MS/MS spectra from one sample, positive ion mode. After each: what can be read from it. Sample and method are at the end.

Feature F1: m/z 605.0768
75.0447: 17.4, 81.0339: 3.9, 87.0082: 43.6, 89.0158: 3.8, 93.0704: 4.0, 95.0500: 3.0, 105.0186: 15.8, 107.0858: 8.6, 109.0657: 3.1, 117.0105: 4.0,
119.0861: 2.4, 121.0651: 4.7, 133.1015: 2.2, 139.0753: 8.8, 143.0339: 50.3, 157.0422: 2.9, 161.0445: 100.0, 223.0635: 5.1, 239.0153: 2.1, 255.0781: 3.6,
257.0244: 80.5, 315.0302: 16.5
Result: Formula candidates: C18H27N2O17P2+ 0.23. Small ions: 143.0339 C6H7O4+, 107.0858 C8H11+, 105.0186 C3H5O4+, 87.0082 C3H3O3+. Retention 506 s.

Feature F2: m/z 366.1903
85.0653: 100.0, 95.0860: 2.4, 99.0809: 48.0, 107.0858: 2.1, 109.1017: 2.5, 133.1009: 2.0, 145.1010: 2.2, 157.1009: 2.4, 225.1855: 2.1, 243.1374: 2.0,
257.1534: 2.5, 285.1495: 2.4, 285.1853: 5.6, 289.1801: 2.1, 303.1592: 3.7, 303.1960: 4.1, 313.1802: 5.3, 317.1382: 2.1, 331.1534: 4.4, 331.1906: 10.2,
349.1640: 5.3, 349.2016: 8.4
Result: C19H28NO6+; most likely C19H24O6 as [M+NH4]+. No structure assigned. Estimated probability 0.78. Retention 508 s.
Fragment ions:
  99.0809 C6H11O+
  85.0653 C5H9O+

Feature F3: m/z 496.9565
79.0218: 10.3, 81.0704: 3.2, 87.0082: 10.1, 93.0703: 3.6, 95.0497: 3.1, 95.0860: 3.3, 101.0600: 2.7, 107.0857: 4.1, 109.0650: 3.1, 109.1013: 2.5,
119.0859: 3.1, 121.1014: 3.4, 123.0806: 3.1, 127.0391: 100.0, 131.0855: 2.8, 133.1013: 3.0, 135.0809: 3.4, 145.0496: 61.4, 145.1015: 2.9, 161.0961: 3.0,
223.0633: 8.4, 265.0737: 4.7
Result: Small ions: 145.0496 C6H9O4+, 127.0391 C6H7O3+, 87.0082 C3H3O3+. Retention 509 s.

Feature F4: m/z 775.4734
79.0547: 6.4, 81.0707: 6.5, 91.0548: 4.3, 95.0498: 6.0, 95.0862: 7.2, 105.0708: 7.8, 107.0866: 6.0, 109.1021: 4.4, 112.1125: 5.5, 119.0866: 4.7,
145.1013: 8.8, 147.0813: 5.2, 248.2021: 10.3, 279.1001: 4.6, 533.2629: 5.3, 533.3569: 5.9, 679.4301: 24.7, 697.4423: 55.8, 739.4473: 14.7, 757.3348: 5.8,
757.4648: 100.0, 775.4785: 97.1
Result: Precursor loses H2O to 757.4648. Small ions: 145.1013 C11H13+, 112.1125 C7H14N+, 95.0862 C7H11+, 95.0498 C6H7O+, 79.0547 C6H7+. Retention 510 s.

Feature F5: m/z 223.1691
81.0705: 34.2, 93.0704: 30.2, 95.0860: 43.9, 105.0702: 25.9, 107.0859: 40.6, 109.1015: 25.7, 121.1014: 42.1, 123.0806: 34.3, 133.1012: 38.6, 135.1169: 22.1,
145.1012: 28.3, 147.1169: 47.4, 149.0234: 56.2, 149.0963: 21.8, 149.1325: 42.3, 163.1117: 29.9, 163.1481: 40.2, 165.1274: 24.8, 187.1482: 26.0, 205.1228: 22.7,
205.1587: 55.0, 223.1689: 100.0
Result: The ion is C14H23O2+. Estimated probability 1.00. Retention 525 s.
Fragment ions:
  223.1689 C14H23O2+ (precursor)
  205.1587 C14H21O+ (H2O lost)
  187.1482 C14H19+ (2 H2O lost)
  165.1274 C11H17O+ (C3H6O lost)
  163.1481 C12H19+ (C2H4O2 lost)
  163.1117 C11H15O+ (C3H8O lost)
  149.1325 C11H17+ (C3H6O2 lost)
  149.0963 C10H13O+ (C4H10O lost)
  147.1169 C11H15+ (C3H8O2 lost)
  145.1012 C11H13+ (C3H10O2 lost)
  135.1169 C10H15+ (C4H8O2 lost)
  123.0806 C8H11O+
  109.1015 C8H13+
  107.0859 C8H11+
  105.0702 C8H9+
  95.0860 C7H11+
  93.0704 C7H9+
  81.0705 C6H9+

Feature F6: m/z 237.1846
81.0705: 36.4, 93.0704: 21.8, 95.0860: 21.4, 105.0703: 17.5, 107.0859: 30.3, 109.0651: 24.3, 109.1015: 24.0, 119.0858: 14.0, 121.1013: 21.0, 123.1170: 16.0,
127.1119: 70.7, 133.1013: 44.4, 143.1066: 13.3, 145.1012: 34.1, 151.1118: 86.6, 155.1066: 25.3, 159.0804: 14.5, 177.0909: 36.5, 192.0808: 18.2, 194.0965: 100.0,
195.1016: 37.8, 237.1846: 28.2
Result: C15H25O2+; most likely C15H24O2 as [M+H]+. No structure assigned. Estimated probability 0.92. Retention 532 s.
Fragment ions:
  237.1846 C15H25O2+ (precursor)
  155.1066 C9H15O2+ (C6H10 lost)
  151.1118 C10H15O+ (C5H10O lost)
  143.1066 C8H15O2+ (C7H10 lost)
  127.1119 C8H15O+
  123.1170 C9H15+
  119.0858 C9H11+
  109.1015 C8H13+
  109.0651 C7H9O+
  107.0859 C8H11+
  105.0703 C8H9+
  95.0860 C7H11+
  93.0704 C7H9+
  81.0705 C6H9+

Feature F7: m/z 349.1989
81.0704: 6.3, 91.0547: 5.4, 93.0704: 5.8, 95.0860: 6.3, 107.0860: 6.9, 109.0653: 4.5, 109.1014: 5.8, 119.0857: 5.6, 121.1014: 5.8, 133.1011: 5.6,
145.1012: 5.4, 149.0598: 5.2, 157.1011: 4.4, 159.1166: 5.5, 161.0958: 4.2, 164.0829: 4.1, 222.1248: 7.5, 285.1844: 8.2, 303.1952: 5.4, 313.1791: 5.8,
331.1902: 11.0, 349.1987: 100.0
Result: Tentative composition C18H30NaO5+. Another ion of the same compound would help confirm this. Estimated probability 0.88. Retention 541 s.
Fragment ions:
  349.1987 C18H30NaO5+ (precursor)
  222.1248 C13H18O3+•
  164.0829 C10H12O2+•
  161.0958 C11H13O+
  159.1166 C12H15+
  157.1011 C12H13+
  149.0598 C9H9O2+
  145.1012 C11H13+
  119.0857 C9H11+
  109.1014 C8H13+
  109.0653 C7H9O+
  107.0860 C8H11+
  95.0860 C7H11+
  93.0704 C7H9+
  91.0547 C7H7+
  81.0704 C6H9+

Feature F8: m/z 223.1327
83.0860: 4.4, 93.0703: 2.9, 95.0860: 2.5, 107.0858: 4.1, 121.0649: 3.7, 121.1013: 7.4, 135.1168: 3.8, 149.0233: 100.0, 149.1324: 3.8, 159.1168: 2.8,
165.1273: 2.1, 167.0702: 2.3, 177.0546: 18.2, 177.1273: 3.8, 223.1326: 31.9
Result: C13H19O3+; most likely C13H18O3 as [M+H]+. No structure assigned. Some main peaks are unassigned, so the spectrum may be mixed. Retention 541 s.

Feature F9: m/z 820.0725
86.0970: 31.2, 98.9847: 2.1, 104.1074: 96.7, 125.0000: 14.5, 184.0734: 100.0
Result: Small ions: 104.1074 C5H14NO+, 86.0970 C5H12N+. Possible markers: 104.1074 (choline). Retention 545 s.

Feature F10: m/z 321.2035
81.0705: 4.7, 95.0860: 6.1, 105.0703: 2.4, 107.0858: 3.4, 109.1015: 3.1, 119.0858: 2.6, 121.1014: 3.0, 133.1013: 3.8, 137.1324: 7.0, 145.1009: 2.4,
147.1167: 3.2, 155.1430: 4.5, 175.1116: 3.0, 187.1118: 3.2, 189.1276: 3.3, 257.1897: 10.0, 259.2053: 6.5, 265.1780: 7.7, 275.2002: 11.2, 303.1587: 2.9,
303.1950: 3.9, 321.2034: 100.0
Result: C17H30NaO4+; most likely C17H30O4 as [M+Na]+. No structure assigned. Another ion of the same compound would help confirm this. Estimated probability 0.87. Retention 548 s.
Fragment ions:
  321.2034 C17H30NaO4+ (precursor)
  265.1780 C14H26NaO3+ (C3H4O lost)
  175.1116 C12H15O+
  155.1430 C10H19O+
  147.1167 C11H15+
  145.1009 C11H13+
  137.1324 C10H17+
  119.0858 C9H11+
  109.1015 C8H13+
  107.0858 C8H11+
  105.0703 C8H9+
  95.0860 C7H11+
  81.0705 C6H9+

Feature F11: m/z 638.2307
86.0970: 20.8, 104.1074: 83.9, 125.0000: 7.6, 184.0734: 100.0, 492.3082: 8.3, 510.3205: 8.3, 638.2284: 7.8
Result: Small ions: 104.1074 C5H14NO+, 86.0970 C5H12N+. Possible markers: 104.1074 (choline). Retention 549 s.

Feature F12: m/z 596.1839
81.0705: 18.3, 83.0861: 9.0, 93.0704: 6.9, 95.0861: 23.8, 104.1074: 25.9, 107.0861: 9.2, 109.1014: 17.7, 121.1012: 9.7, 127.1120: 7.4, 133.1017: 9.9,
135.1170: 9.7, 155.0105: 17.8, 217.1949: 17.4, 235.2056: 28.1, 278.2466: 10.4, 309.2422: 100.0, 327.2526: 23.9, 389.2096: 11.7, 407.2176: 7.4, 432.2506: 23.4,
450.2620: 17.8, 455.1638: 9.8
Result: Small ions: 135.1170 C10H15+, 127.1120 C8H15O+, 109.1014 C8H13+, 107.0861 C8H11+, 104.1074 C5H14NO+, 95.0861 C7H11+, 93.0704 C7H9+, 83.0861 C6H11+, 81.0705 C6H9+. Possible markers: 104.1074 (choline). Retention 551 s.

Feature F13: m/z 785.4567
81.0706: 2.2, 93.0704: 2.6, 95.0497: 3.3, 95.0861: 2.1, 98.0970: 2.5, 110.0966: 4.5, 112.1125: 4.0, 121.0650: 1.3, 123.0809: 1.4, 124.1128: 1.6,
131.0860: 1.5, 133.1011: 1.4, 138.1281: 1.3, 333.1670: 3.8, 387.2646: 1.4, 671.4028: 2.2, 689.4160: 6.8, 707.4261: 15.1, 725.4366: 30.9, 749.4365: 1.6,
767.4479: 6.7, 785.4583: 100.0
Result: Tentative composition C43H65N2O11+. Estimated probability 0.64. Retention 552 s.
Fragment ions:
  785.4583 C43H65N2O11+ (precursor)
  767.4479 C43H63N2O10+ (H2O lost)
  689.4160 C41H57N2O7+ (C2H8O4 lost)
  387.2646 C23H35N2O3+
  333.1670 C14H25N2O7+
  138.1281 C9H16N+
  131.0860 C10H11+
  124.1128 C8H14N+
  123.0809 C8H11O+
  121.0650 C8H9O+
  112.1125 C7H14N+
  110.0966 C7H12N+
  98.0970 C6H12N+
  95.0861 C7H11+
  95.0497 C6H7O+
  93.0704 C7H9+
  81.0706 C6H9+

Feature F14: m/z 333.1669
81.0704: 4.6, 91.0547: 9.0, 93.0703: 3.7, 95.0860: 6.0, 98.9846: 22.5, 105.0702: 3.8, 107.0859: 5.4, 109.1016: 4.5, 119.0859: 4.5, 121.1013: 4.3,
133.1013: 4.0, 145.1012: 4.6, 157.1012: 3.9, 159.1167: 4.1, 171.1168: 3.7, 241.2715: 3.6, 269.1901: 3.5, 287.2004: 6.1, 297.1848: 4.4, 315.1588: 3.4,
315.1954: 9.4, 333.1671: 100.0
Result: C17H26NaO5+; most likely C17H26O5 as [M+Na]+. No structure assigned. Another ion of the same compound would help confirm this. Estimated probability 0.78. Retention 558 s.
Fragment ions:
  333.1671 C17H26NaO5+ (precursor)
  171.1168 C13H15+
  159.1167 C12H15+
  157.1012 C12H13+
  145.1012 C11H13+
  119.0859 C9H11+
  109.1016 C8H13+
  107.0859 C8H11+
  105.0702 C8H9+
  95.0860 C7H11+
  93.0703 C7H9+
  91.0547 C7H7+
  81.0704 C6H9+

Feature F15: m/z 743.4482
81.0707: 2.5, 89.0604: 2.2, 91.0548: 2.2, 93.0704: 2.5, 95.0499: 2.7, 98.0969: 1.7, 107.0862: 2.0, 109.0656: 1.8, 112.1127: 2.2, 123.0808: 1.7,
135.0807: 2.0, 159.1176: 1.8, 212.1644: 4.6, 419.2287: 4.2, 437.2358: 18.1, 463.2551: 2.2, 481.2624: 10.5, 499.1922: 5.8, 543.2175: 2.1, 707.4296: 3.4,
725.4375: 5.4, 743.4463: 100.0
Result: Precursor loses 2 H2O to 707.4296. Small ions: 159.1176 C12H15+, 135.0807 C9H11O+, 123.0808 C8H11O+, 112.1127 C7H14N+, 107.0862 C8H11+, 98.0969 C6H12N+, 93.0704 C7H9+, 91.0548 C7H7+, 89.0604 C4H9O2+. Retention 566 s.

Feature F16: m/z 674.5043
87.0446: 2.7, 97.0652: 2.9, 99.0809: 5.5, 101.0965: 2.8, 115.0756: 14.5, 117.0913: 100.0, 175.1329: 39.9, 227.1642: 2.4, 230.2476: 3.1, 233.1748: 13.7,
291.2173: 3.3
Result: [M+NH4]+ of C33H68O12, probably PPG (11), CC(O)COC(C)COC(C)COC(C)COC(C)COC(C)COC(C)COC(C)COC(C)COC(C)COC(C)CO. Likely class: Organooxygen compounds. Estimated probability 0.71. Retention 571 s.
Chance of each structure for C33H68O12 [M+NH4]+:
  PPG (11), CC(O)COC(C)COC(C)COC(C)COC(C)COC(C)COC(C)COC(C)COC(C)COC(C)COC(C)CO, p=0.71
  not listed, p=0.29
Fragment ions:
  233.1748 C12H25O4+
  175.1329 C9H19O3+
  117.0913 C6H13O2+
  115.0756 C6H11O2+
  99.0809 C6H11O+

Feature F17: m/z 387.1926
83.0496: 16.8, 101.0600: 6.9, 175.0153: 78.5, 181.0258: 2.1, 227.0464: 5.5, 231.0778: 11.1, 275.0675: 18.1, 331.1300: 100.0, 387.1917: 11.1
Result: Tentative composition C21H27N2O5+. Estimated probability 0.75. Retention 571 s.
Fragment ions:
  387.1917 C21H27N2O5+ (precursor)
  331.1300 C17H19N2O5+ (C4H8 lost)
  275.0675 C13H11N2O5+
  231.0778 C12H11N2O3+
  227.0464 C12H7N2O3+
  101.0600 C5H9O2+
  83.0496 C5H7O+

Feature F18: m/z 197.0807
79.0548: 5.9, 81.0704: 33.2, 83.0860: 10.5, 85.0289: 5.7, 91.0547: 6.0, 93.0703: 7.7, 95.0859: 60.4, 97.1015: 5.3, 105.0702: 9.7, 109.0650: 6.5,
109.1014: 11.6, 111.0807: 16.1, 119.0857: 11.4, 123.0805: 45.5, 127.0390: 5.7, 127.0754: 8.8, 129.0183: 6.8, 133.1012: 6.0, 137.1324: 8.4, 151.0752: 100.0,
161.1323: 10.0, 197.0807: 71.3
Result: C10H13O4+; most likely C10H12O4 as [M+H]+. No structure assigned. Estimated probability 0.78. Retention 579 s.
Fragment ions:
  197.0807 C10H13O4+ (precursor)
  151.0752 C9H11O2+ (CH2O2 lost)
  129.0183 C5H5O4+ (C5H8 lost)
  127.0754 C7H11O2+ (C3H2O2 lost)
  127.0390 C6H7O3+ (C4H6O lost)
  123.0805 C8H11O+ (C2H2O3 lost)
  119.0857 C9H11+ (CH2O4 lost)
  111.0807 C7H11O+ (C3H2O3 lost)
  109.1014 C8H13+ (C2O4 lost)
  109.0650 C7H9O+ (C3H4O3 lost)
  105.0702 C8H9+ (C2H4O4 lost)
  97.1015 C7H13+ (C3O4 lost)
  95.0859 C7H11+
  93.0703 C7H9+
  91.0547 C7H7+
  85.0289 C4H5O2+
  83.0860 C6H11+
  81.0704 C6H9+
  79.0548 C6H7+

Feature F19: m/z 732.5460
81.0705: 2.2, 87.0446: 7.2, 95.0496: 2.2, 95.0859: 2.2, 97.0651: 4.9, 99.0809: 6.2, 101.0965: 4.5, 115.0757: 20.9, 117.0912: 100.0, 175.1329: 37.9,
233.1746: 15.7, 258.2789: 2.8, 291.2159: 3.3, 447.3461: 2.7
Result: Tentatively PPG (12), CC(O)COC(C)COC(C)COC(C)COC(C)COC(C)COC(C)COC(C)COC(C)COC(C)COC(C)COC(C)CO (C36H74O13, [M+NH4]+). Estimated probability 0.68. Retention 590 s.
Chance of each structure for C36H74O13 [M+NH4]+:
  PPG (12), CC(O)COC(C)COC(C)COC(C)COC(C)COC(C)COC(C)COC(C)COC(C)COC(C)COC(C)COC(C)CO, p=0.68
  OCCCOCCCOCCCOCCCOCCCOCCCOCCCOCCCOCCCOCCCOCCCOCCCO, p=0.05
  not listed, p=0.27
Fragment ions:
  233.1746 C12H25O4+
  175.1329 C9H19O3+
  117.0912 C6H13O2+
  115.0757 C6H11O2+
  101.0965 C6H13O+
  99.0809 C6H11O+
  97.0651 C6H9O+
  87.0446 C4H7O2+

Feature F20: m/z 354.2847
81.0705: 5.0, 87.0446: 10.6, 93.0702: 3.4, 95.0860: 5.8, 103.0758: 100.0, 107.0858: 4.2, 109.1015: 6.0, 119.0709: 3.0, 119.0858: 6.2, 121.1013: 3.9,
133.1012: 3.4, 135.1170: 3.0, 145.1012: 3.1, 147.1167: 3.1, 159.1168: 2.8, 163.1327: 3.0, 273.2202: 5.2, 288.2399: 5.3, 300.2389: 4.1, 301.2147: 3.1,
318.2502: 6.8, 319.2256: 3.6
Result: Tentative composition C17H40NO6+. This spectrum alone may not be enough to confirm it. Estimated probability 0.59. Retention 591 s.
Chance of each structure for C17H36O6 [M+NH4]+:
  CCOCC(C)OCC(C)OCC(C)OCC(C)OCC(C)O, p=0.09
  CCOC(C)COC(C)COC(C)COC(C)COC(C)CO, p=0.03
  not listed, p=0.88
Fragment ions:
  119.0858 C9H11+
  109.1015 C8H13+
  107.0858 C8H11+
  103.0758 C5H11O2+
  95.0860 C7H11+
  87.0446 C4H7O2+
  81.0705 C6H9+

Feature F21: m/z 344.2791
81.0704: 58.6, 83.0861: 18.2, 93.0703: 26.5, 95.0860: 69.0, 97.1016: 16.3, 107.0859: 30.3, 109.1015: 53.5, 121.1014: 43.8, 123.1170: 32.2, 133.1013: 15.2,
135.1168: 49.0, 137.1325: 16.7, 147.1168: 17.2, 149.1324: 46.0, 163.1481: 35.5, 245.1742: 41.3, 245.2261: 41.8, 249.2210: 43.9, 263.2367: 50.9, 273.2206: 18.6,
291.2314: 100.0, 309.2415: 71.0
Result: C19H38NO4+; most likely C19H34O4 as [M+NH4]+. No structure assigned. Estimated probability 0.96. Retention 593 s.
Fragment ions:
  263.2367 C18H31O+ (CH7NO3 lost)
  249.2210 C17H29O+ (C2H9NO3 lost)
  245.2261 C18H29+ (CH9NO4 lost)
  163.1481 C12H19+
  149.1324 C11H17+
  147.1168 C11H15+
  137.1325 C10H17+
  135.1168 C10H15+
  123.1170 C9H15+
  109.1015 C8H13+
  107.0859 C8H11+
  97.1016 C7H13+
  95.0860 C7H11+
  93.0703 C7H9+
  83.0861 C6H11+
  81.0704 C6H9+

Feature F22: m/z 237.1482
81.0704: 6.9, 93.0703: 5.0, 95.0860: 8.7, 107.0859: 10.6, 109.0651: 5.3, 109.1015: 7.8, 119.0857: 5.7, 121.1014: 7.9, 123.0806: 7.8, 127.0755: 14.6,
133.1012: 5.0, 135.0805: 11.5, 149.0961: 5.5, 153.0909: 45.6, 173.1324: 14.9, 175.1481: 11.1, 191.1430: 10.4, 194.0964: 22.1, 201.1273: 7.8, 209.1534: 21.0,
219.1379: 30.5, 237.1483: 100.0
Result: C14H21O3+; most likely C14H20O3 as [M+H]+. No structure assigned. Estimated probability 0.70. Retention 596 s.
Fragment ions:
  237.1483 C14H21O3+ (precursor)
  219.1379 C14H19O2+ (H2O lost)
  209.1534 C13H21O2+ (CO lost)
  201.1273 C14H17O+ (2 H2O lost)
  191.1430 C13H19O+ (CH2O2 lost)
  175.1481 C13H19+ (CH2O3 lost)
  173.1324 C13H17+ (CH2O2 + H2O lost)
  153.0909 C9H13O2+ (C5H8O lost)
  149.0961 C10H13O+ (C4H8O2 lost)
  135.0805 C9H11O+
  127.0755 C7H11O2+
  123.0806 C8H11O+
  119.0857 C9H11+
  109.1015 C8H13+
  109.0651 C7H9O+
  107.0859 C8H11+
  95.0860 C7H11+
  93.0703 C7H9+
  81.0704 C6H9+

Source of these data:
Source given for the study: environmental samples
Acquired on: Q Exactive
Sample metadata: treatment: xenobiotic mix spike; storage ph: 2; time: 20 h; setting: coastal seawater pier; material: seawater extracted on PPL resin; dose: 1 ng
Data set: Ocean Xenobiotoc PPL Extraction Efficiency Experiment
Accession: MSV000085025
